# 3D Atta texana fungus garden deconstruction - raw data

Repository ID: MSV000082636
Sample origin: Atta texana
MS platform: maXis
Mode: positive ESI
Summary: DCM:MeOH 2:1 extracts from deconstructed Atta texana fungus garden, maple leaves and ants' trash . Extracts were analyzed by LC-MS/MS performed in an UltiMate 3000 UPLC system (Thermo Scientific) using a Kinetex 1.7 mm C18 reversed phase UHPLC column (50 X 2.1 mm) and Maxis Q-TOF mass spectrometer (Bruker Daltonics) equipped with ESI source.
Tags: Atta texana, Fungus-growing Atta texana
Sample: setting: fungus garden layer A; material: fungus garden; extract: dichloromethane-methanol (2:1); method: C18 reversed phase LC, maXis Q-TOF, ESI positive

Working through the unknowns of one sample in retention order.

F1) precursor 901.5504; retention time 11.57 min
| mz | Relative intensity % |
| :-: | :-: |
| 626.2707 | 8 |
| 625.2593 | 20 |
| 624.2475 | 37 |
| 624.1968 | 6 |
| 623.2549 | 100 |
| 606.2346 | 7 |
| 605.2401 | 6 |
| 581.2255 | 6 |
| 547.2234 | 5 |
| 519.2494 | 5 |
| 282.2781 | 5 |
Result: Tentative composition C55H73N4O7+. A better scan would help confirm this.

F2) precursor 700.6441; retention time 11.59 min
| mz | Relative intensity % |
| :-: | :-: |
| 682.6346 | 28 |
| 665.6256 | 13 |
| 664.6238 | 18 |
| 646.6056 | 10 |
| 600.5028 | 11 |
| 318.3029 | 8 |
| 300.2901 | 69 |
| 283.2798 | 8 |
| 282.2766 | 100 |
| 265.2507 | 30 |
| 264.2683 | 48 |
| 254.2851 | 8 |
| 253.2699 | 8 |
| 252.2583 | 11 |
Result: Ion C42H86NO6+, likely [M+H]+ of C42H85NO6; structure open.

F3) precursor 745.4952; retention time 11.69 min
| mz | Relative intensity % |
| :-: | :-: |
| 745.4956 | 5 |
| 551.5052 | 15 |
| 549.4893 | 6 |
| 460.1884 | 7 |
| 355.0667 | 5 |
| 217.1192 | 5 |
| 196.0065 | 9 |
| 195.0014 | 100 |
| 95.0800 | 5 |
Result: Composition C38H75NaO10P+; not identified further.

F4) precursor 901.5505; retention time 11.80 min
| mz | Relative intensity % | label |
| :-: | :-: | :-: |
| 625.2620 | 9 | C35H37N4O7+ |
| 624.2673 | 19 | C36H38N3O7+ |
| 623.2532 | 36 |  |
| 622.2629 | 22 |  |
| 621.2606 | 8 | C37H37N2O7+ |
| 607.2381 | 7 |  |
| 606.2340 | 71 | C36H34N2O7+• |
| 605.2375 | 100 | C35H33N4O6+ |
| 574.2289 | 7 |  |
| 573.2172 | 24 |  |
| 546.2147 | 10 |  |
| 545.2227 | 20 |  |
| 264.0351 | 5 |  |
Result: Ion C55H73N4O7+, likely [M+H]+ of C55H72N4O7; structure open. Class: Tetrapyrroles and derivatives.
Chance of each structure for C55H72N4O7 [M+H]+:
C=Cc1c(C)c2cc3nc(c4c5[nH]c(cc6nc(cc1[nH]2)C(C=O)=C6CC)c(C)c5C(=O)C4(O)C(=O)OC)C(CCC(=O)OCC=C(C)CCCC(C)CCCC(C)CCCC(C)C)C3C: 0.52
something else: 0.48

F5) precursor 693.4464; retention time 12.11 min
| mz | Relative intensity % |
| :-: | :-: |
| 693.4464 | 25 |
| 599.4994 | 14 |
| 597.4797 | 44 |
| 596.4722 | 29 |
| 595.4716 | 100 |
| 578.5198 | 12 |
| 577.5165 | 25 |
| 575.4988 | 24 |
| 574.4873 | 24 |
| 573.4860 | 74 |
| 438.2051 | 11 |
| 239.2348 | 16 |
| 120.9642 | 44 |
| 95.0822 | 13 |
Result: Composition C37H67NaO8P+; not identified further. A better scan would help confirm this.

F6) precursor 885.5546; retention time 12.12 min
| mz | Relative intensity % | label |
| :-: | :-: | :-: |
| 885.5527 | 37 | C55H73N4O6+ (precursor) |
| 609.2654 | 7 |  |
| 608.2561 | 46 |  |
| 607.2545 | 100 | C35H35N4O6+ |
| 606.2479 | 5 |  |
| 549.2428 | 4 |  |
| 548.2375 | 19 |  |
| 547.2329 | 55 | C33H31N4O4+ |
Result: Ion C55H73N4O6+, likely [M+H]+ of C55H72N4O6; structure open.
Chance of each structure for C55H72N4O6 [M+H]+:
C=CC1=C(C)C2=NC1=CC1=NC(=C(CC)C1=CO)C=c1[nH]c3c(c1C)C(=O)C(C(=O)OC)C=3C1=NC(=C2)C(C)C1CCC(=O)OCC=C(C)CCCC(C)CCCC(C)CCCC(C)C: 0.30
C=CC1=C(C)C2=NC1=CC1=NC(=CC3=NC4=C(C5=NC(=C2)C(C)C5CCC(=O)OCC=C(C)CCCC(C)CCCC(C)CCCC(C)C)C(O)(C(=O)OC)C(=O)C4=C3C)C(CC)=C1C: 0.07
C=CC1=C2C=C3N=C(C=c4[nH]c5c(c4C)C(=O)C(C(=O)OC)C=5C4=NC(=CC(=N2)C1=CO)C(C)C4CCC(=O)OCC=C(C)CCCC(C)CCCC(C)CCCC(C)C)C(CC)=C3C: 0.04
something else: 0.59

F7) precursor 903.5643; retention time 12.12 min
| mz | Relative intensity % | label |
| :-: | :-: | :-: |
| 903.5619 | 76 | C55H75N4O7+ (precursor) |
| 626.2749 | 60 | C35H38N4O7+• |
| 625.2659 | 100 | C35H37N4O7+ |
| 624.2565 | 45 | C35H36N4O7+• |
| 623.2512 | 31 | C35H35N4O7+ |
| 607.2546 | 32 | C35H35N4O6+ |
| 605.2411 | 23 | C35H33N4O6+ |
| 582.2781 | 44 |  |
| 581.2738 | 98 | C34H37N4O5+ |
| 565.2432 | 30 | C33H33N4O5+ |
| 538.2542 | 22 | C29H36N3O7+ |
| 537.2527 | 14 | C34H35NO5+• |
| 536.2386 | 19 |  |
| 535.2363 | 61 | C32H31N4O4+ |
Result: Tentative composition C55H75N4O7+.
Chance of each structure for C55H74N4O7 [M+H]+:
C=Cc1c(C)c2cc3nc(c4c5nc(cc6[nH]c(cc1[nH]2)c(C)c6CC)C(C)=C5C(=O)OC4(O)C(=O)OC)C(CCC(=O)OCC=C(C)CCCC(C)CCCC(C)CCCC(C)C)C3C: 0.07
CCC1=C(C)C2=NC1=CC1=C(C)C3=C(O)C(O)(C(=O)OC)C(=C4NC(=CC5=NC(=C2)C(C(C)=O)=C5C)C(C)C4CCC(=O)OCC=C(C)CCCC(C)CCCC(C)CCCC(C)C)C3=N1: 0.05
something else: 0.88

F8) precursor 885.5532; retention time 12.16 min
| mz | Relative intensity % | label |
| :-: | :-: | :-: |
| 885.5513 | 26 | C55H73N4O6+ (precursor) |
| 609.2582 | 8 |  |
| 608.2600 | 33 |  |
| 607.2544 | 100 | C35H35N4O6+ |
| 606.2507 | 8 |  |
| 549.2396 | 6 |  |
| 548.2349 | 20 |  |
| 547.2334 | 62 | C33H31N4O4+ |
Result: Ion C55H73N4O6+, likely [M+H]+ of C55H72N4O6; structure open.
Chance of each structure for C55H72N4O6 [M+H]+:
C=CC1=C(C)C2=NC1=CC1=NC(=C(CC)C1=CO)C=c1[nH]c3c(c1C)C(=O)C(C(=O)OC)C=3C1=NC(=C2)C(C)C1CCC(=O)OCC=C(C)CCCC(C)CCCC(C)CCCC(C)C: 0.30
C=CC1=C(C)C2=NC1=CC1=NC(=CC3=NC4=C(C5=NC(=C2)C(C)C5CCC(=O)OCC=C(C)CCCC(C)CCCC(C)CCCC(C)C)C(O)(C(=O)OC)C(=O)C4=C3C)C(CC)=C1C: 0.07
C=CC1=C2C=C3N=C(C=c4[nH]c5c(c4C)C(=O)C(C(=O)OC)C=5C4=NC(=CC(=N2)C1=CO)C(C)C4CCC(=O)OCC=C(C)CCCC(C)CCCC(C)CCCC(C)C)C(CC)=C3C: 0.04
something else: 0.59
